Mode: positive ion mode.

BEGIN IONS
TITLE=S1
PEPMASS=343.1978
343.1963 100 C15H27N4O5+ (precursor)
327.1732 8
326.1715 52 C15H24N3O5+ (loss of NH3)
325.1869 20 C15H25N4O4+ (loss of H2O)
310.1480 6
309.1452 49
284.1617 9 C13H22N3O4+ (loss of C2H5NO)
267.1332 26
244.1656 15 C11H22N3O3+ (loss of C4H5NO2)
239.1396 47 C12H19N2O3+
230.1591 8
229.1550 63 C11H21N2O3+
212.1036 26 C9H14N3O3+
201.1240 41 C9H17N2O3+
195.0760 10 C9H11N2O3+
184.1086 15 C8H14N3O2+
167.0817 8 C8H11N2O2+
156.1015 6 C8H14NO2+
155.0821 10 C7H11N2O2+
153.0663 6 C7H9N2O2+
150.0560 7 C8H8NO2+
130.0853 7
130.0656 11 C9H8N+
125.0719 30 C6H9N2O+
110.0241 10 C5H4NO2+
87.0556 9 C3H7N2O+
86.0970 32 C5H12N+
70.0653 90 C4H8N+
END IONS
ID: Tentative composition C15H27N4O5+. This spectrum alone may not be enough to confirm it. Confidence 0.60. RT 62 s.

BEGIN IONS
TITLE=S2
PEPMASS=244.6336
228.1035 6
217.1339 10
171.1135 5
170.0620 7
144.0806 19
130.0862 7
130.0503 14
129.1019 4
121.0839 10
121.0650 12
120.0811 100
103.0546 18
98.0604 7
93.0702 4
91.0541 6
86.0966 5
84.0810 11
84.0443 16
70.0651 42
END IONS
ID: No confident match or formula. RT 72 s.

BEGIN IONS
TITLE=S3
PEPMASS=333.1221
333.1217 100 C14H22ClN2O5+ (precursor)
317.1074 15
316.1128 14
315.1107 57 C14H20ClN2O4+ (loss of H2O)
289.1313 24 C13H22ClN2O3+ (loss of CO2)
274.0666 16
273.0713 10
272.0689 79 C12H15ClNO4+ (loss of C2H7NO)
264.0822 16
262.0847 57 C11H17ClNO4+ (loss of C3H5NO)
246.0724 8
244.0737 28 C11H15ClNO3+ (loss of C3H7NO2)
227.0477 9 C11H12ClO3+
226.0645 13
209.0822 12 C11H13O4+
208.0968 30 C11H14NO3+
191.0698 11 C11H11O3+
190.0862 8 C11H12NO2+
157.0492 16 C7H9O4+
152.0705 9 C8H10NO2+
147.0811 10 C10H11O+
139.0391 85 C7H7O3+
121.0291 13 C7H5O2+
110.0713 11
97.0295 9 C5H5O2+
95.0499 8 C6H7O+
95.0130 20 C5H3O2+
70.0658 12 C4H8N+
END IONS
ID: Tentative composition C14H22ClN2O5+. Confidence 0.68. RT 90 s.
Candidates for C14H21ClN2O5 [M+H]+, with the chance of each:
- CC(N)C(=O)NC1C2CC(O)CC(O)=C2C(=O)OC1(C)CCl, p=0.22
- something else, p=0.78

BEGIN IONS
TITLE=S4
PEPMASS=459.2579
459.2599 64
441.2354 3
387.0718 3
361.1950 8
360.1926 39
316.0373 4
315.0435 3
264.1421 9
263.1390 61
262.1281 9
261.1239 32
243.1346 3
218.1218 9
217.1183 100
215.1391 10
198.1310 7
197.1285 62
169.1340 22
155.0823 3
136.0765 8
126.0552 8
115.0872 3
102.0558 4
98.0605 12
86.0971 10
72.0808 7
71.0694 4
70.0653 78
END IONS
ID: Small ions: 169.1340 C9H17N2O+, 126.0552 C6H8NO2+, 98.0605 C5H8NO+, 86.0971 C5H12N+, 72.0808 C4H10N+, 70.0653 C4H8N+. Commonly read as 70.0653 (proline immonium), though other structures fit. RT 96 s.

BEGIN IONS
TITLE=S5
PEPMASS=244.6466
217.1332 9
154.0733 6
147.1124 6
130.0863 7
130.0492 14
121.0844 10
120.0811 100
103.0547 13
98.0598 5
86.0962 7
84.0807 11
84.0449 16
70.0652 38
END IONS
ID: No confident match or formula. RT 103 s.

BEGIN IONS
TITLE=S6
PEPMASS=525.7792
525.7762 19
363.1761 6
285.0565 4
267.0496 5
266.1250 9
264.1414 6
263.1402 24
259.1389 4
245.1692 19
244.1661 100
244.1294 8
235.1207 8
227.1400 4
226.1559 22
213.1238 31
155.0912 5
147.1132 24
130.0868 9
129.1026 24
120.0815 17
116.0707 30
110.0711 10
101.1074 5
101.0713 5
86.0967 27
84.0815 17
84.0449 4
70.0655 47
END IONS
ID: Small ions: 147.1132 C6H15N2O2+, 130.0868 C6H12NO2+, 129.1026 C6H13N2O+, 120.0815 C8H10N+, 116.0707 C5H10NO2+, 110.0711 C5H8N3+, 101.1074 C5H13N2+, 86.0967 C5H12N+, 70.0655 C4H8N+. Commonly read as 120.0815 (phenylalanine immonium), 86.0967 (leucine or isoleucine immonium), 70.0655 (proline immonium), though other structures fit. RT 141 s.

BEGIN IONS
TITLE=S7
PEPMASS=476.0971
476.0958 100 C17H25Cl2N3NaO7+ (precursor)
137.0688 8 C5H10N2NaO+
70.0658 5 C4H8N+
END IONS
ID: Ion C17H25Cl2N3NaO7+, likely [M+Na]+ of C17H25Cl2N3O7; structure open. This ion alone may not settle the call. Confidence 0.89. RT 162 s.

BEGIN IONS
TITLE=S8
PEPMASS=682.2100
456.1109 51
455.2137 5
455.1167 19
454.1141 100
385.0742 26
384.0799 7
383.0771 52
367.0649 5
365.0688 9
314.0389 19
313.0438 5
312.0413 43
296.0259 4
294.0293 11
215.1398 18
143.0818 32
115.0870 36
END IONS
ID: Small ions: 143.0818 C6H11N2O2+, 115.0870 C5H11N2O+. RT 178 s.

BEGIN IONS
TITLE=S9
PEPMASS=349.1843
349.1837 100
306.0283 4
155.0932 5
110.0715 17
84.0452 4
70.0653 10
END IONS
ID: Small ions: 155.0932 C6H11N4O+, 110.0715 C5H8N3+, 70.0653 C4H8N+. Commonly read as 110.0715 (histidine immonium), 70.0653 (proline immonium), though other structures fit. RT 208 s.

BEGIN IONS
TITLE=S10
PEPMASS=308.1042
308.1031 100 C17H14N3O3+ (precursor)
290.0935 8 C17H12N3O2+ (loss of H2O)
280.1106 3
264.1144 14 C16H14N3O+ (loss of CO2)
263.1028 5
262.0978 31 C16H12N3O+ (loss of CH2O2)
249.0901 9 C15H11N3O+•
247.0861 17 C16H11N2O+ (loss of CH3NO2)
228.1521 5
220.0971 4
219.0927 19 C15H11N2+ (loss of C2H3NO3)
217.0770 3 C15H9N2+ (loss of C2H5NO3)
120.0813 4
116.0708 14
70.0656 16
END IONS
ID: Ion C17H14N3O3+, likely [M+H]+ of C17H13N3O3; structure open. Confidence 0.73. RT 253 s.

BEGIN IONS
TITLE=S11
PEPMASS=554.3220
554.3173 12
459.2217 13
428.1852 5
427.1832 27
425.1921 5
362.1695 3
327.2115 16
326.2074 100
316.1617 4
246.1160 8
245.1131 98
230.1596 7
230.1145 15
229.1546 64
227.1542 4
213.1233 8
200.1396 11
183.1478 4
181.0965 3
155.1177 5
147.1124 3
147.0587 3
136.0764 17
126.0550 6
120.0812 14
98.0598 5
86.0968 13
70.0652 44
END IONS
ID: Small ions: 136.0764 C8H10NO+, 126.0550 C6H8NO2+, 120.0812 C8H10N+, 86.0968 C5H12N+, 70.0652 C4H8N+. Commonly read as 136.0764 (tyrosine immonium), 70.0652 (proline immonium), though other structures fit. RT 272 s.

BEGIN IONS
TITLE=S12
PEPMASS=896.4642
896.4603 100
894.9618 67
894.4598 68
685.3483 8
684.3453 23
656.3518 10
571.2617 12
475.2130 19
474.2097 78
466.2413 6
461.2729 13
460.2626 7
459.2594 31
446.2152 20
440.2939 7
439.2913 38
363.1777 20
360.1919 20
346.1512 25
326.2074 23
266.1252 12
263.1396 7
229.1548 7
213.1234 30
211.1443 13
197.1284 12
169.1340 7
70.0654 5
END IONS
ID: Small ions: 169.1340 C9H17N2O+, 70.0654 C4H8N+. RT 297 s.

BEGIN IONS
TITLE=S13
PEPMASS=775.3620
775.3603 100 C33H52N8NaO12+ (precursor)
676.2936 16
326.2099 6
245.1138 22 C10H17N2O5+
226.1196 6 C10H16N3O3+
217.1356 15
211.1460 5
70.0654 10 C4H8N+
END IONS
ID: Ion C33H52N8NaO12+, likely [M+Na]+ of C33H52N8O12; structure open. This ion alone may not settle the call. Confidence 0.83. RT 306 s.

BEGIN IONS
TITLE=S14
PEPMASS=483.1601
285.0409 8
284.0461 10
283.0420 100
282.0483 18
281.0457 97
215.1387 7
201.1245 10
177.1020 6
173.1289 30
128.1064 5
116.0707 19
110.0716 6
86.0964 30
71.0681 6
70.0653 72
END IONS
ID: Small ions: 173.1289 C8H17N2O2+, 116.0707 C5H10NO2+, 110.0716 C5H8N3+, 86.0964 C5H12N+, 70.0653 C4H8N+. Commonly read as 86.0964 (leucine or isoleucine immonium), 70.0653 (proline immonium), though other structures fit. RT 315 s.

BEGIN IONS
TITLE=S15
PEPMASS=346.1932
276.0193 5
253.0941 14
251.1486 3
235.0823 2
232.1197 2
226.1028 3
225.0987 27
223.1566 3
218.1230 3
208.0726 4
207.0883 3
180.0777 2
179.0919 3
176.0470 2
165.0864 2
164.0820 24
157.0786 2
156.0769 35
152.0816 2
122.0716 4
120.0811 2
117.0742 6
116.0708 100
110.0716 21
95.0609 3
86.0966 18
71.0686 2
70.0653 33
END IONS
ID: Ranked ion formulas (unconfirmed): C19H25FN3O2+ 0.36. Small ions: 116.0708 C5H10NO2+, 110.0716 C5H8N3+, 86.0966 C5H12N+, 70.0653 C4H8N+. Commonly read as 110.0716 (histidine immonium), 86.0966 (leucine or isoleucine immonium), 70.0653 (proline immonium), though other structures fit. RT 316 s.

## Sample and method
Source: Burkholderia
Acquired on: impact
Preparation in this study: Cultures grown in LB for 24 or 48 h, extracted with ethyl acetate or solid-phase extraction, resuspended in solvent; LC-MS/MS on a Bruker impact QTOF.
Strain: Burkholderia multivorans CF-1
Time: 24 h
Extract: solid-phase extraction
Medium: LB
Study: Burkholderia trimethoprim LB
